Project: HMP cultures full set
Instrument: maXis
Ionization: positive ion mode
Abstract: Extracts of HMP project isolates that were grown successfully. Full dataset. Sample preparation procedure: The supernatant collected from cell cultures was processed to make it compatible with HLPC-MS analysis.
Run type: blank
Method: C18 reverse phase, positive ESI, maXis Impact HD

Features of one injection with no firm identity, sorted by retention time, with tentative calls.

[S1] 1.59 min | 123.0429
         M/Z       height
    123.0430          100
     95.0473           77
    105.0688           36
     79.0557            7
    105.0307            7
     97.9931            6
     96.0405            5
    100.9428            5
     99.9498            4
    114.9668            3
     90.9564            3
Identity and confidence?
Composition C7H7O2+; not identified further. A better scan would help confirm this. Confidence 0.94.
Structure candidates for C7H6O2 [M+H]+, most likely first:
4-hydroxybenzaldehyde, O=Cc1ccc(O)cc1 0.13
3-Hydroxybenzaldehyde, O=Cc1cccc(O)c1 0.07
2-Hydroxybenzaldehyde, O=Cc1ccccc1O 0.04
not listed 0.76
Peak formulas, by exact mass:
95.0473 C6H7O+ (loss of CO)
123.0430 precursor

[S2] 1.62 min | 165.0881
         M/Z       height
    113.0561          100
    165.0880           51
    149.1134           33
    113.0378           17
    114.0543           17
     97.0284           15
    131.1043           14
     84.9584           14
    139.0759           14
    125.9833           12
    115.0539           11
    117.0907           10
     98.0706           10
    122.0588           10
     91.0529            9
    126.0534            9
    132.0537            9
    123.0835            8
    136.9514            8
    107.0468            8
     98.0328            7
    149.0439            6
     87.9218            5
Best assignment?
By mass alone: 117.0907 C6H13O2+, 91.0529 C7H7+. Formula: undetermined. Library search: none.

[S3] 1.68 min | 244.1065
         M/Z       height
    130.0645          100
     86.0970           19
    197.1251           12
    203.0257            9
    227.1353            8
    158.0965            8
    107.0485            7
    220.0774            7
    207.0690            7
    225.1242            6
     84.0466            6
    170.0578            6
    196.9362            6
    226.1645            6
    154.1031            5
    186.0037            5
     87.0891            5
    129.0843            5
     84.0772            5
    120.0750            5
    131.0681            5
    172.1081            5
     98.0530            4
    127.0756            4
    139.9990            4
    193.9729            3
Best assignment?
Likely formula C13H13N3O2 ([M+H]+, ion C13H14N3O2+). Confidence 0.82.
Peak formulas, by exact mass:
107.0485 C7H7O+ (loss of C6H7N3O)
130.0645 C9H8N+ (loss of C4H6N2O2)
170.0578 C11H8NO+ (loss of C2H6N2O)

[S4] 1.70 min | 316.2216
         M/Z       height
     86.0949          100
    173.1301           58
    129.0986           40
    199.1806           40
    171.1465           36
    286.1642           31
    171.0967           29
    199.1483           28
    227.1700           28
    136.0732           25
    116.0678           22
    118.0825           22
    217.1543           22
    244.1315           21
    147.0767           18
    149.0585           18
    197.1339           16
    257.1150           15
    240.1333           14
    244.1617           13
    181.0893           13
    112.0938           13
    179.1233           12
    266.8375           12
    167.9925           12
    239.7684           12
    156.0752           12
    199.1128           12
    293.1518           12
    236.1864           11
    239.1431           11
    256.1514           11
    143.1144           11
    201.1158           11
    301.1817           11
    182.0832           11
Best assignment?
Best ion formula, uncertain: C15H30N3O4+.

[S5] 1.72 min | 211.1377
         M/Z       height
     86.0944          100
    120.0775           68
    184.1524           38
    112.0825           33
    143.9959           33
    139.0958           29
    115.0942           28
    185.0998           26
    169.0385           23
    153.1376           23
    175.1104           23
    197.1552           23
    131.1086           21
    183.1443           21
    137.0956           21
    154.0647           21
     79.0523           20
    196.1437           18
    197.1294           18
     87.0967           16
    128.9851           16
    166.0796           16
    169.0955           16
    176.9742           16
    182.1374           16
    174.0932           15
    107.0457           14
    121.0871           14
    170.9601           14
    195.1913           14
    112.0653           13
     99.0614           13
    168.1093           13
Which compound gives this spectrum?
Neutral losses: C2H7N to 166.0796. Formula: undetermined. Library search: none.

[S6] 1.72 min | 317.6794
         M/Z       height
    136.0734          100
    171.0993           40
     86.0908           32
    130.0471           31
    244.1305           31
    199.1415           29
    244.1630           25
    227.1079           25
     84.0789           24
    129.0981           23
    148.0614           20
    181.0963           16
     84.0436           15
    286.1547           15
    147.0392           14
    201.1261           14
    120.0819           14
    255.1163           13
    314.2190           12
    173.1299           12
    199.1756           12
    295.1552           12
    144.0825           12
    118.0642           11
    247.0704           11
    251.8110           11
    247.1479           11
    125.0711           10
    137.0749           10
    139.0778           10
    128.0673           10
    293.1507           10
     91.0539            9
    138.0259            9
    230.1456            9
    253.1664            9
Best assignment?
By mass alone: 91.0539 C7H7+, 84.0789 C5H10N+, 84.0436 C4H6NO+. Formula: undetermined. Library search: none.

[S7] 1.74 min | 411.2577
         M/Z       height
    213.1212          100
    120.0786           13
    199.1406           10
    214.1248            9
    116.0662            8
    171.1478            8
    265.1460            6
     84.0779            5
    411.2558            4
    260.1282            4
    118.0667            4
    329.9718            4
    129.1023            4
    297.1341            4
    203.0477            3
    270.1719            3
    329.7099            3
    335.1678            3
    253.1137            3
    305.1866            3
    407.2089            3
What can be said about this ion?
Likely formula C20H34N4O5 ([M+H]+, ion C20H35N4O5+). A better scan would help confirm this. Confidence 0.73.
Structure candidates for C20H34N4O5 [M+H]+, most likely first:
CC(C)C(N)C(=O)NC(C(=O)N1CCCC1C(=O)N1CCCC1C(=O)O)C(C)C 0.26
CC(C)C(N)C(=O)N1CCCC1C(=O)OC(=O)C1CCCN1C(=O)C(N)C(C)C 0.03
not listed 0.71
Peak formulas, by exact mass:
171.1478 C9H19N2O+
213.1212 C10H17N2O3+ (loss of C10H18N2O2)
411.2558 precursor

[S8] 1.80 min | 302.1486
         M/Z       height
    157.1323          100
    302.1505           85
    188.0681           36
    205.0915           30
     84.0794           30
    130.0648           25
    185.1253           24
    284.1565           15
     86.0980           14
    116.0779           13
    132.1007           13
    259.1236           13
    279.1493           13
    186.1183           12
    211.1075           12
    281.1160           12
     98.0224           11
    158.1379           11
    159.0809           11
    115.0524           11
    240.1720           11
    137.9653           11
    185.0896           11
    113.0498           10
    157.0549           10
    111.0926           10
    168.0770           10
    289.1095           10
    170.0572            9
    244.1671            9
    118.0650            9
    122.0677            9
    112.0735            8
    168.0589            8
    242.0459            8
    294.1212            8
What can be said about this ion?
By mass alone: 130.0648 C9H8N+, 118.0650 C8H8N+, 98.0224 C4H4NO2+, 84.0794 C5H10N+. Formula: undetermined. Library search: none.

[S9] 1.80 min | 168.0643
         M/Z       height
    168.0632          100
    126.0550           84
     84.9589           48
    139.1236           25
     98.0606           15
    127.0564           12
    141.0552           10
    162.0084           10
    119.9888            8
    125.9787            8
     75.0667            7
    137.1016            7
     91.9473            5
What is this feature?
Composition C8H10NO3+; not identified further. A better scan would help confirm this.

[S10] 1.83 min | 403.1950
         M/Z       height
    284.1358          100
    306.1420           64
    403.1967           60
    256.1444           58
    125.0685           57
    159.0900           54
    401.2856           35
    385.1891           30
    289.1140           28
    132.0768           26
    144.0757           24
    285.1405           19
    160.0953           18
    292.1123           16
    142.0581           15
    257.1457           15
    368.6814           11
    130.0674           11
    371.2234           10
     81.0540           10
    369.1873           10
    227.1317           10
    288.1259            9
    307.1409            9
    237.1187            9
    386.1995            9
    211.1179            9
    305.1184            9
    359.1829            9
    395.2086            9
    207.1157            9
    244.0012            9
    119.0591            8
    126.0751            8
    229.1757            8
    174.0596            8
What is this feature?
Tentatively CC(O)C(NC(=O)C(Cc1c[nH]c2ccccc12)NC(=O)C1CCCN1)C(=O)O or a related isomer (C20H26N4O5, [M+H]+). Likely class: Carboxylic acids and derivatives. Confidence 0.63.
Structure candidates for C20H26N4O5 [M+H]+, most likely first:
CC(O)C(NC(=O)C(Cc1c[nH]c2ccccc12)NC(=O)C1CCCN1)C(=O)O 0.63
not listed 0.37
Peak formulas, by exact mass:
119.0591 C7H7N2+
144.0757 C5H10N3O2+
159.0900 C10H11N2+
207.1157 C16H15+ (loss of C4H12N4O5)
211.1179 C9H15N4O2+ (loss of C11H12O3)
227.1317 C6H19N4O5+ (loss of C14H8)
237.1187 C7H17N4O5+ (loss of C13H10)
256.1444 C17H20O2+•
284.1358 C16H18N3O2+ (loss of C4H9NO3)
289.1140 C15H17N2O4+ (loss of C5H10N2O)
292.1123 C13H16N4O4+•
306.1420 C15H20N3O4+ (loss of C5H7NO)
307.1409 C19H19N2O2+ (loss of CH8N2O3)
403.1967 precursor

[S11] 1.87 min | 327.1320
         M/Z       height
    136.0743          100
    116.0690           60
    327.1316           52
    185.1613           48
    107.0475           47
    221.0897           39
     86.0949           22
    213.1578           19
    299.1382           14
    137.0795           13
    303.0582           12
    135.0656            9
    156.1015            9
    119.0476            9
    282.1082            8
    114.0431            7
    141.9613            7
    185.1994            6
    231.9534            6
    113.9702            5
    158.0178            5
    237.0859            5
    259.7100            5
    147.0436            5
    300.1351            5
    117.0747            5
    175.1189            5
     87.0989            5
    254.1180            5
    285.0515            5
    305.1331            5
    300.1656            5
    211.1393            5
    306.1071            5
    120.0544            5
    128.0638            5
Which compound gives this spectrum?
[M+H]+ of C18H18N2O4; probably O=C1NC(Cc2ccc(O)cc2)C(=O)NC1Cc1ccc(O)cc1 or a near isomer. Likely class: Carboxylic acids and derivatives. Confidence 0.77.
Structure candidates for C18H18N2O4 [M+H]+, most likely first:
O=C1NC(Cc2ccc(O)cc2)C(=O)NC1Cc1ccc(O)cc1 0.77
not listed 0.23
Peak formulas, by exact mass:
86.0949 C5H12N+
107.0475 C7H7O+
116.0690 C5H10NO2+
119.0476 C8H7O+
136.0743 C8H10NO+ (loss of C10H9NO3)
147.0436 C9H7O2+ (loss of C9H12N2O2)
156.1015 C8H14NO2+ (loss of C10H5NO2)
221.0897 C11H13N2O3+ (loss of C7H6O)
237.0859 C11H13N2O4+ (loss of C7H6)
282.1082 C17H16NO3+ (loss of CH3NO)
299.1382 C17H19N2O3+ (loss of CO)
327.1316 precursor

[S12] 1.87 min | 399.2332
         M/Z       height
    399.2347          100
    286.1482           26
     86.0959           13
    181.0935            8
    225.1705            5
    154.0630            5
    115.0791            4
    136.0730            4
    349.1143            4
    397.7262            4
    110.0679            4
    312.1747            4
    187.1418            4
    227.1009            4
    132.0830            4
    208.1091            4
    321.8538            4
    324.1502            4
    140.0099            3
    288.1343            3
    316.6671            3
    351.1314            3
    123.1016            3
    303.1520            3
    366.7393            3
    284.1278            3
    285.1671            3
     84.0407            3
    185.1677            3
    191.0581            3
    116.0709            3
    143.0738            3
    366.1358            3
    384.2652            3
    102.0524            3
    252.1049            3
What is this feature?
Likely formula C17H30N6O5 ([M+H]+, ion C17H31N6O5+). A better scan would help confirm this. Confidence 0.73.
Peak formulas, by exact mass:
86.0959 C5H12N+
136.0730 C6H8N4+•
140.0099 C6H4O4+•
154.0630 C11H8N+
187.1418 C9H19N2O2+
191.0581 C13H7N2+
227.1009 C10H15N2O4+ (loss of C7H16N4O)
286.1482 C11H20N5O4+ (loss of C6H11NO)
303.1520 C14H19N6O2+ (loss of C3H12O3)
312.1747 C14H24N4O4+•
324.1502 C13H20N6O4+•
399.2347 precursor

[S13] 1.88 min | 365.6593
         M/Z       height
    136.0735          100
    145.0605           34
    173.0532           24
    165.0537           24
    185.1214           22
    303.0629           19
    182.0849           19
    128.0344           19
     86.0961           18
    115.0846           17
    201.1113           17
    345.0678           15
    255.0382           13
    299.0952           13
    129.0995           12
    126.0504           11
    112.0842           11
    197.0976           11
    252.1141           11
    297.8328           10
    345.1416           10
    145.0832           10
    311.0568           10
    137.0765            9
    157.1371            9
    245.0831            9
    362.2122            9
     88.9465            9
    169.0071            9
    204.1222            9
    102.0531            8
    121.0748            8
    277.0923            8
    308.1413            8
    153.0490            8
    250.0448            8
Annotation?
By mass alone: 121.0748 C7H9N2+, 115.0846 C5H11N2O+, 102.0531 C4H8NO2+, 86.0961 C5H12N+. Formula: undetermined. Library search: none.

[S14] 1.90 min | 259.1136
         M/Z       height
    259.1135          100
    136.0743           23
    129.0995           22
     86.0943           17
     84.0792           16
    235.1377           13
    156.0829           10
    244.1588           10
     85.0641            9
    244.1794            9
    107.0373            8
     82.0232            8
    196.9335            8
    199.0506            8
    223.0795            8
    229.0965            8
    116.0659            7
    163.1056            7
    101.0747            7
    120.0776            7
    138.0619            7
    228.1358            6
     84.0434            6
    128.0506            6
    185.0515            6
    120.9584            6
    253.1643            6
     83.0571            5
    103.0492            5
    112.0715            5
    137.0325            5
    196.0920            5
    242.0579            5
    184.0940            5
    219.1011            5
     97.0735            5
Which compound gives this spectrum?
By mass alone: 163.1056 C6H15N2O3+, 103.0492 C3H7N2O2+, 84.0792 C5H10N+, 84.0434 C4H6NO+. Formula: undetermined. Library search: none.

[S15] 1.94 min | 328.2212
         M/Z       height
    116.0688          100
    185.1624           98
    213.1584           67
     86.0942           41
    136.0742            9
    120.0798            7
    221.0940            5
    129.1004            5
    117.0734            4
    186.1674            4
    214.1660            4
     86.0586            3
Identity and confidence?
Tentatively Ile-Val-Pro, CCC(C)C(N)C(=O)NC(C(=O)N1CCCC1C(=O)O)C(C)C or a related isomer (C16H29N3O4, [M+H]+). Likely class: Carboxylic acids and derivatives. Confidence 0.52.
Structure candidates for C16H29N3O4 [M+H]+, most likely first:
Val-Leu-Pro, CC(C)CC(NC(=O)C(N)C(C)C)C(=O)N1CCCC1C(=O)O 0.29
Val-Ile-Pro, CCC(C)C(NC(=O)C(N)C(C)C)C(=O)N1CCCC1C(=O)O 0.14
Ile-Val-Pro, CCC(C)C(N)C(=O)NC(C(=O)N1CCCC1C(=O)O)C(C)C 0.06
Leu-Val-Pro, CC(C)CC(N)C(=O)NC(C(=O)N1CCCC1C(=O)O)C(C)C 0.05
not listed 0.46
Peak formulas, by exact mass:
116.0688 C5H10NO2+
120.0798 C8H10N+
129.1004 C6H13N2O+ (loss of C10H17NO3)
136.0742 C8H10NO+ (loss of C8H20N2O3)
185.1624 C10H21N2O+ (loss of C6H9NO3)
213.1584 C11H21N2O2+ (loss of C5H9NO2)
